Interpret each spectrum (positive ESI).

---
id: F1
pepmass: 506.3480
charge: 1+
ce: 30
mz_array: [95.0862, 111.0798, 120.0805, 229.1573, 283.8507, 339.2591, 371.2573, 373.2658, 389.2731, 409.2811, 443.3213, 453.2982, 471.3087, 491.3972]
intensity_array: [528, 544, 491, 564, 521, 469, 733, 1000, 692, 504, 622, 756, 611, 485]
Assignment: The ion is C29H48NO6+. A better scan would help confirm this. RT 13.1 min.

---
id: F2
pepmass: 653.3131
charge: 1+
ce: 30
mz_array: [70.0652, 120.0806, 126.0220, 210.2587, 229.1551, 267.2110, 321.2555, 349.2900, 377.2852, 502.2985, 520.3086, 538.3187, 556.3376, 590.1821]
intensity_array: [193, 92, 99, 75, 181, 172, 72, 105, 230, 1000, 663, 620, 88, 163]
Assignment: By mass alone: 120.0806 C8H10N+, 70.0652 C4H8N+. Possible markers: 70.0652 (proline immonium). No formula scored well. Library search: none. RT 13.1 min.

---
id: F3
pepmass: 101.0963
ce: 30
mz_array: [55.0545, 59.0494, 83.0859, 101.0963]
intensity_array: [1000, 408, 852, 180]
ann: ["C4H7+ (loss of C2H6O)", "C3H7O+ (loss of C3H6)", "C6H11+ (loss of H2O)", "C6H13O+ precursor"]
Assignment: C6H13O+; most likely C6H12O as [M+H]+. No structure assigned. (p = 0.74). RT 13.1 min.

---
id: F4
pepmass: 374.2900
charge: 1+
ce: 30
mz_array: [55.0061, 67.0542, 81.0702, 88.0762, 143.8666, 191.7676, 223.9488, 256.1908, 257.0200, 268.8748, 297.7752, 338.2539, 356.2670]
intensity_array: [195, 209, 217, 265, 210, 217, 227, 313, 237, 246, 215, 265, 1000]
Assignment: By mass alone: 88.0762 C4H10NO+, 81.0702 C6H9+, 67.0542 C5H7+. No formula scored well. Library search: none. RT 13.1 min.

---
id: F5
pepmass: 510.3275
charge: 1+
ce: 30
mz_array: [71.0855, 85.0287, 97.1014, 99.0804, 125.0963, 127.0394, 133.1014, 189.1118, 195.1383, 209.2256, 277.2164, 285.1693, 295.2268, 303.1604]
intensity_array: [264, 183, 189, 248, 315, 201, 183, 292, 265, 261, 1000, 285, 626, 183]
ann: ["C5H11+", "C4H5O2+", "C7H13+", "C6H11O+", "C8H13O+", "C6H7O3+", "C10H13+", "C9H17O4+", "C12H19O2+", "C15H29+", "C18H29O2+", null, null, null]
Assignment: C24H48NO10+; most likely C24H44O10 as [M+NH4]+. No structure assigned. (p = 0.84). RT 13.1 min.

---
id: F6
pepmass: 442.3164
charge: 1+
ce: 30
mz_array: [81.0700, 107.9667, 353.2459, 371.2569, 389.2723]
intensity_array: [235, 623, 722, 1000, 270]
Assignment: Ion formula probably C24H44NO6+. This ion alone may not settle the call. RT 13.1 min.

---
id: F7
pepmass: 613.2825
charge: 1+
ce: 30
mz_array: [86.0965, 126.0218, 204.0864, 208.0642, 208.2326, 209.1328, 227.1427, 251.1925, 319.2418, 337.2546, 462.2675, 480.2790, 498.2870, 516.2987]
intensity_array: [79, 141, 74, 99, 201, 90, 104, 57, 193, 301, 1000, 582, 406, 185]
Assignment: The ion is C26H49N2O10S2+. RT 13.1 min.

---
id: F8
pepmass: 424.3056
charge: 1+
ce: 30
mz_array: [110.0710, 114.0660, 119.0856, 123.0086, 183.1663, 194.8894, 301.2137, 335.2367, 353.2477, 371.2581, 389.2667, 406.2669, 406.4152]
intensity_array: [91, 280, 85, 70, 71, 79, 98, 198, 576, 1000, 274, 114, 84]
ann: [null, null, "C9H11+", null, null, null, null, "C24H31O+ (loss of H11NO4)", "C24H33O2+ (loss of H9NO3)", "C24H35O3+ (loss of 2 H2O + NH3)", null, null, null]
Assignment: Tentatively 7-Ketodeoxycholic acid, CC(CCC(=O)O)C1CCC2C3C(=O)CC4CC(O)CCC4(C)C3CC(O)C12C (C24H38O5, [M+NH4]+). A better scan would help confirm this. (p = 0.52). RT 13.1 min.
Chance of each structure for C24H38O5 [M+NH4]+: 7-Ketodeoxycholic acid, CC(CCC(=O)O)C1CCC2C3C(=O)CC4CC(O)CCC4(C)C3CC(O)C12C (0.52); CC(CCC(=O)O)C1CCC2C3C(O)CC4CC(O)CCC4(C)C3C(=O)CC12C (0.03); none of these (0.45)

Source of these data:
Instrument: Thermo Q Exactive Orbitrap
Sample: run type: pooled QC; material: Feces; chromatography: Reversed phase; Thermo Hypersil GOLD aQ (100 x 2.1mm,1.9um)
Title: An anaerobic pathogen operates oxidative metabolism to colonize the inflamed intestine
